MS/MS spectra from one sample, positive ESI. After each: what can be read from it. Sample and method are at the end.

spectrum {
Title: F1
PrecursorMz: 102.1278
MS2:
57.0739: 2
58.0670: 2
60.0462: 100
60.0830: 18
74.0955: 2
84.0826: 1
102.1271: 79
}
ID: Best ion formula, uncertain: C6H16N+. Elutes at 4.0 min.

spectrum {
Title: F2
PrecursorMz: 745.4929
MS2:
163.1106: 4
203.1422: 2
219.1742: 86 [C15H23O+]
672.4034: 3
728.4668: 15 [C44H62N3O6+ (loss of NH3)]
745.4938: 100 [C44H65N4O6+ (precursor)]
}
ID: Tentatively CC(C)(C)c1cc(Cn2c(=O)n(Cc3cc(C(C)(C)C)c(O)c(C(C)(C)C)c3)c(=O)n(Cc3cc(C(C)(C)C)c(O)c(C(C)(C)C)c3)c2=O)ccc1O (C44H61N3O6, [M+NH4]+). Class: Benzene and substituted derivatives. (p = 0.67). Elutes at 4.2 min.
Possible structures for C44H61N3O6 [M+NH4]+ (probability): CC(C)(C)c1cc(Cn2c(=O)n(Cc3cc(C(C)(C)C)c(O)c(C(C)(C)C)c3)c(=O)n(Cc3cc(C(C)(C)C)c(O)c(C(C)(C)C)c3)c2=O)ccc1O, p=67% | not listed, p=33%

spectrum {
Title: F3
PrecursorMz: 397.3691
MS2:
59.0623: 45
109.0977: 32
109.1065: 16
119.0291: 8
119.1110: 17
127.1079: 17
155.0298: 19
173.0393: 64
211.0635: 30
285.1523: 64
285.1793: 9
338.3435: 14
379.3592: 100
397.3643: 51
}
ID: Best ion formula, uncertain: C25H49O3+. Elutes at 4.0 min.

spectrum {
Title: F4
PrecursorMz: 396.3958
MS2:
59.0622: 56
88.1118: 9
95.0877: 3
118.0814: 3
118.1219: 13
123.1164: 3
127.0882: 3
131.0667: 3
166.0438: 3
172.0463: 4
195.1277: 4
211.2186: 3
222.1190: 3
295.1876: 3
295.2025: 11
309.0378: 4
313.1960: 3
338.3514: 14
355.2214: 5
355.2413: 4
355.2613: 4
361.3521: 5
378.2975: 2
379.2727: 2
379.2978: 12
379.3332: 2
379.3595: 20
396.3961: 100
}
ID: By mass alone: 118.1219 C6H16NO+, 88.1118 C5H14N+. Elutes at 4.1 min.

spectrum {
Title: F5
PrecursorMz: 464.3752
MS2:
74.0967: 53 [C4H12N+]
88.1114: 1
149.0178: 1
171.1328: 1
203.1102: 1
292.3014: 1
391.2835: 1
429.0942: 2
429.2527: 2
431.0823: 2
431.1029: 2
447.1182: 2
447.2868: 1
447.3898: 3
464.3748: 100 [C28H50NO4+ (precursor)]
}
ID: Best ion formula, uncertain: C28H50NO4+. Class: Steroids and steroid derivatives. (p = 0.76). Elutes at 3.9 min.

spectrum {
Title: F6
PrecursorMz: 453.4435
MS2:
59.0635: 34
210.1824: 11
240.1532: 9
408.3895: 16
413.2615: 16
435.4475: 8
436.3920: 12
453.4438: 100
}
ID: Ion formula C28H57N2O2+; adduct and structure open. Another ion of the same compound would help confirm this. Elutes at 3.8 min.

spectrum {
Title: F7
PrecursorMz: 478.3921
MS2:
88.0750: 1
88.1124: 100 [C5H14N+]
165.0310: 2
183.0421: 3
229.0029: 6
230.0040: 2
311.2925: 2
380.1068: 2
418.1623: 1
435.1691: 2
436.1739: 14
478.3889: 94 [C29H52NO4+ (precursor)]
}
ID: Best ion formula, uncertain: C29H52NO4+. A better scan would help confirm this. (p = 0.70). Elutes at 3.9 min.

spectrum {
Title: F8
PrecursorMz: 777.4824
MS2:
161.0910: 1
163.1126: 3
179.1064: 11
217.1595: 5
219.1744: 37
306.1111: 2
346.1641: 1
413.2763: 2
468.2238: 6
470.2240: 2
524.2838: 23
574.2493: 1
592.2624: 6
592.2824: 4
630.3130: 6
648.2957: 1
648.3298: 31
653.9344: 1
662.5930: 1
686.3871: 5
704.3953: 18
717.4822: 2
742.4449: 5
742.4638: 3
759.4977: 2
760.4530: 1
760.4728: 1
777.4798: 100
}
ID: Losses from the precursor: H2O + NH3 to 742.4449. By mass alone: 163.1126 C11H15O+. Elutes at 3.9 min.

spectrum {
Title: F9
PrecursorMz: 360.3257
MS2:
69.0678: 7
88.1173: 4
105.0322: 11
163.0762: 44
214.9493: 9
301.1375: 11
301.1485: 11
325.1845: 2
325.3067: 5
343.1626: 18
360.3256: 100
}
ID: Ion formula C22H43NNaO+; adduct and structure open. Another ion of the same compound would help confirm this. Elutes at 4.1 min.

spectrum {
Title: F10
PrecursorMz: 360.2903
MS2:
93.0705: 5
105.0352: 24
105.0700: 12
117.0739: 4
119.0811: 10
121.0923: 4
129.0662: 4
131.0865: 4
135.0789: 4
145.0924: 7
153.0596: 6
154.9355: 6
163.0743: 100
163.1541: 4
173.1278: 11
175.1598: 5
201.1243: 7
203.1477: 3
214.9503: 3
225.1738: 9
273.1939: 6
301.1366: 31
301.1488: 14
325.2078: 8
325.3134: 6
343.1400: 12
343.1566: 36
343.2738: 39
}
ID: Best ion formula, uncertain: C23H38NO2+. Elutes at 3.8 min.

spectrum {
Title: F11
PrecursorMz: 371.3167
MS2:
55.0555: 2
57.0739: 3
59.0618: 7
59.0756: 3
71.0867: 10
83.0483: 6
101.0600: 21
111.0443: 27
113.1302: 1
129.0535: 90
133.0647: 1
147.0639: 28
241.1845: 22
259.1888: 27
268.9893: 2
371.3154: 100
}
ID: Ion formula C22H43O4+; adduct and structure open. A better scan would help confirm this. Elutes at 4.2 min.

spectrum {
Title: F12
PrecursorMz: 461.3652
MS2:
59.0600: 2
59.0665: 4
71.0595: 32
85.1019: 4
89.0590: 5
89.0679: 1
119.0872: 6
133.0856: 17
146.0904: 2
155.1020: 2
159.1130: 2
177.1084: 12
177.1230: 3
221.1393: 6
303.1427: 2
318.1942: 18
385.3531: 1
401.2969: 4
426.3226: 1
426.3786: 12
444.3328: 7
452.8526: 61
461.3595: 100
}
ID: By mass alone: 89.0590 C4H9O2+, 85.1019 C6H13+, 71.0595 C3H7N2+. Elutes at 3.9 min.

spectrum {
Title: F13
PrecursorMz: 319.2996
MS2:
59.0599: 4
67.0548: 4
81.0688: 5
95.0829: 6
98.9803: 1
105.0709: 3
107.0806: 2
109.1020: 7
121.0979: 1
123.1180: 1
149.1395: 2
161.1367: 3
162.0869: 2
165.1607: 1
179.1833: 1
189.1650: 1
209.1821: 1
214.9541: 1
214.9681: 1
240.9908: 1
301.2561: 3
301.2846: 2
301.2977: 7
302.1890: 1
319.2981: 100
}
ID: Best ion formula, uncertain: C22H39O+. Another ion of the same compound would help confirm this. Elutes at 3.8 min.

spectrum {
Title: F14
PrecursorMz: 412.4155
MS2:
69.0693: 2
71.0864: 1
88.1116: 1
95.0897: 2
97.1006: 1
109.1005: 3
111.1167: 2
123.1179: 2
127.1091: 2
135.1150: 1
137.1321: 2
149.1282: 1
151.1477: 3
165.1618: 2
179.1786: 1
191.1772: 2
193.1907: 1
356.2279: 3
377.3454: 2
395.3894: 100 [C26H51O2+ (loss of NH3)]
412.4166: 19 [C26H54NO2+ (precursor)]
}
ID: Ion C26H54NO2+, likely [M+NH4]+ of C26H50O2; structure open. Class: Fatty Acyls. (p = 0.81). Elutes at 3.8 min.

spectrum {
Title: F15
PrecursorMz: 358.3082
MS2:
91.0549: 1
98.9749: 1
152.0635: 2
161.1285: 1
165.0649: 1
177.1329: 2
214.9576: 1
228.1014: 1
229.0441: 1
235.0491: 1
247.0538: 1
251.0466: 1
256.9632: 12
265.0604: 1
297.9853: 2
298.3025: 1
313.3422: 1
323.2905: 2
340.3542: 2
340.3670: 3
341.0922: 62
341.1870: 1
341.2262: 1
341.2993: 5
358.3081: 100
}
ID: Best ion formula, uncertain: C22H41NNaO+. Another ion of the same compound would help confirm this. Elutes at 3.9 min.

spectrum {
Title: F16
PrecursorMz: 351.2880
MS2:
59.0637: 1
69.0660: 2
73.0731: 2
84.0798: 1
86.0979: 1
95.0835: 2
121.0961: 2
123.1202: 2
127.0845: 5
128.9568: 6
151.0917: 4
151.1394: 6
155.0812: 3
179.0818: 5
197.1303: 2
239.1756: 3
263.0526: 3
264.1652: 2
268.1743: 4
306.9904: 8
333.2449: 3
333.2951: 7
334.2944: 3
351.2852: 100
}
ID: Best ion formula, uncertain: C20H40NaO3+. Another ion of the same compound would help confirm this. Elutes at 3.9 min.

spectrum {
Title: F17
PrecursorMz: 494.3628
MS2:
102.1279: 1 [C6H16N+]
155.0111: 1 [C3H8O5P+]
322.3482: 19 [C22H44N+]
340.3575: 10 [C22H46NO+]
420.3184: 2
420.3383: 1
434.2992: 1
451.3319: 1
476.2274: 2
476.3524: 10 [C25H51NO5P+ (loss of H2O)]
477.3229: 1
477.3398: 1
477.4010: 1
477.4167: 1
492.7997: 1
494.3597: 100 [C25H53NO6P+ (precursor)]
}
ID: Probably LPE O-20:1, C25H52NO6P, as [M+H]+. (p = 0.89). Elutes at 3.8 min.

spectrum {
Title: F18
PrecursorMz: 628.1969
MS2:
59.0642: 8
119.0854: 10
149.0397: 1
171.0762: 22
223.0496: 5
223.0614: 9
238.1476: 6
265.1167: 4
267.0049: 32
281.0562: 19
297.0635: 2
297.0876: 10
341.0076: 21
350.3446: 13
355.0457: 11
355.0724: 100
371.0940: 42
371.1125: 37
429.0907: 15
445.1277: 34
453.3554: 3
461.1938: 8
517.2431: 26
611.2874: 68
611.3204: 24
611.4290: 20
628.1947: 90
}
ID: Reads as siloxane background ion. A better scan would help confirm this. (p = 0.93). Elutes at 4.0 min.

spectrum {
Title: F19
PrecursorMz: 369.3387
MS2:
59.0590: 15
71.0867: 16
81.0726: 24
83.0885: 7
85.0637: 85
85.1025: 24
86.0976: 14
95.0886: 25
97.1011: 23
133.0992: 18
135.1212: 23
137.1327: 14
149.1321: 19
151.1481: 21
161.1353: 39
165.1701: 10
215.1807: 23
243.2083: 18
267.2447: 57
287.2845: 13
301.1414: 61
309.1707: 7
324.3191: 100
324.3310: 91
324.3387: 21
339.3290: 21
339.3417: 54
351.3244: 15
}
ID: By mass alone: 151.1481 C11H19+, 149.1321 C11H17+, 137.1327 C10H17+, 97.1011 C7H13+, 86.0976 C5H12N+. Elutes at 4.0 min.

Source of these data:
Sample: run type: pooled QC
Data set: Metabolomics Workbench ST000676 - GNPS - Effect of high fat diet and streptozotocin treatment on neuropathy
